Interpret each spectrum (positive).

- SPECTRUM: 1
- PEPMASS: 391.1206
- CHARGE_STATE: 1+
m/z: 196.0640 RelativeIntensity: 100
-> [2M+H]+ of C6H13NO4S, probably MES, O=S(=O)(O)CCN1CCOCC1. Another ion of the same compound would help confirm this. Observed at 381 s. Collision energy 30.
Assigned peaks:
196.0640 C6H14NO4S+ (loss of C6H13NO4S)

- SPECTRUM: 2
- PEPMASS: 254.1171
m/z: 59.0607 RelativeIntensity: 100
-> Ion formula probably C8H20N3O4S+. A better scan would help confirm this. Observed at 380 s. Collision energy 30.
Assigned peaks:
59.0607 C2H7N2+ (loss of C6H13NO4S)

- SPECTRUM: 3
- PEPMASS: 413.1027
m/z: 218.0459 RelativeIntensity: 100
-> [2M+Na]+ of C6H13NO4S; probably MES, O=S(=O)(O)CCN1CCOCC1 or a near isomer. Another ion of the same compound would help confirm this. Observed at 380 s. Collision energy 30.

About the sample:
Organism: Arabidopsis thaliana
Acquired on: Thermo Q Exactive HF hybrid Orbitrap
Material: plant tissue
Method: HILIC amide, positive mode
Project: Arabidopsis Nit1 knockout metabolomics
Accession: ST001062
